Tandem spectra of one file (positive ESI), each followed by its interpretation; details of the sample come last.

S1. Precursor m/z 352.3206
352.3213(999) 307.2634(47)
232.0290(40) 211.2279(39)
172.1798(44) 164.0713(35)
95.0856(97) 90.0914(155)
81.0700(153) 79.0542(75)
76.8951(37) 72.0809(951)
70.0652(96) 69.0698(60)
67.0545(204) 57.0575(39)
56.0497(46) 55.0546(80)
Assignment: Tentatively 2-(dimethylamino)ethyl (9Z,12Z)-octadeca-9,12-dienoate, CCCCCC=CCC=CCCCCCCCC(=O)OCCN(C)C or a related isomer (C22H41NO2, [M+H]+). Likely class: Fatty Acyls. Retention time: 1862 s. Collision energy 53.
Ranked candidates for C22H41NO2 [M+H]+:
2-(dimethylamino)ethyl (9Z,12Z)-octadeca-9,12-dienoate, CCCCCC=CCC=CCCCCCCCC(=O)OCCN(C)C, p=54%
N-(1-hydroxybutan-2-yl)octadeca-9,12-dienamide, CCCCCC=CCC=CCCCCCCCC(=O)NC(CC)CO, p=5%
other, p=41%
Annotated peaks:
55.0546 C4H7+
56.0497 C3H6N+
67.0545 C5H7+
69.0698 C5H9+
70.0652 C4H8N+
72.0809 C4H10N+
79.0542 C6H7+
81.0700 C6H9+
90.0914 C4H12NO+
95.0856 C7H11+
307.2634 C20H35O2+ loss of C2H7N
352.3213 precursor

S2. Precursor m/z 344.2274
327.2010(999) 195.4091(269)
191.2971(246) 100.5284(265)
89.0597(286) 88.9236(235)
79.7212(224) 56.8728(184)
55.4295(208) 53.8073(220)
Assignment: Tentatively heptaethylene glycol, OCCOCCOCCOCCOCCOCCOCCO or a related isomer (C14H30O8, [M+NH4]+). Some main peaks are unassigned, so the spectrum may be mixed. Retention time: 1862 s. Collision energy 53.

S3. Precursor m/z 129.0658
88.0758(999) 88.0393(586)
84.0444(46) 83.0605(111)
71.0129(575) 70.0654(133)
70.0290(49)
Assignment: Ion formula C5H9N2O2+; adduct and structure open. Likely class: Carboxylic acids and derivatives. Retention time: 1862 s. Collision energy 53.
Annotated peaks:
70.0290 C3H4NO+ loss of C2H5NO
70.0654 C4H8N+ loss of CHNO2
71.0129 C3H3O2+ loss of C2H6N2
83.0605 C4H7N2+ loss of CH2O2
84.0444 C4H6NO+ loss of CH3NO
88.0393 C3H6NO2+ loss of C2H3N

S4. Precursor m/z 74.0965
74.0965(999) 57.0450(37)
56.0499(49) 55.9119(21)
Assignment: Ion formula C4H12N+; adduct and structure open. This scan alone may not settle the call. Retention time: 1865 s. Collision energy 53.

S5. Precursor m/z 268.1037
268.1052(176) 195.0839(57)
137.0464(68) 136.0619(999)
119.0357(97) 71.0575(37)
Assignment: [M+H]+ of C10H13N5O4, probably Adenosine, Nc1ncnc2c1ncn2C1OC(CO)C(O)C1O. Likely class: Purine nucleosides. Retention time: 1865 s. Collision energy 53.
Ranked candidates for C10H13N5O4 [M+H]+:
Adenosine, Nc1ncnc2c1ncn2C1OC(CO)C(O)C1O, p=84%
other, p=16%
Annotated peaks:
119.0357 C5H3N4+
136.0619 C5H6N5+ protonated adenine
137.0464 C5H5N4O+
268.1052 precursor

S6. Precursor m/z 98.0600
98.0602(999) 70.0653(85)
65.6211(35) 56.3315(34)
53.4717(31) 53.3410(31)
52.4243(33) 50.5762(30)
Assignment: Ion formula C5H8NO+; adduct and structure open. This scan alone may not settle the call. Retention time: 1866 s. Collision energy 53.

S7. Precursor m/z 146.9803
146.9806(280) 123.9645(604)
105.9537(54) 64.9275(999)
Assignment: Likely inorganic or metal-containing ion. Retention time: 1868 s. Collision energy 53.

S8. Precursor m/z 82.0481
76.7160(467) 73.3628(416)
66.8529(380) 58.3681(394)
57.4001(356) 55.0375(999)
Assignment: Ion formula C4H5N2+; adduct and structure open. What was isolated is the M+1 isotope of that ion. Retention time: 1868 s. Collision energy 53.

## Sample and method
Organism: Mus musculus
Instrument: Thermo Q Exactive Orbitrap
Preparation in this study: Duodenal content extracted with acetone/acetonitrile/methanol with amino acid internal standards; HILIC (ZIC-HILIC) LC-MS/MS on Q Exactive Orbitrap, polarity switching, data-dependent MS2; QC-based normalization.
Material: duodenum intestinal content
Treatment: vehicle (saline)
Time: 4 h after injection
Sample: sample source: Intestinal content; treatment group: Vehicle
Title: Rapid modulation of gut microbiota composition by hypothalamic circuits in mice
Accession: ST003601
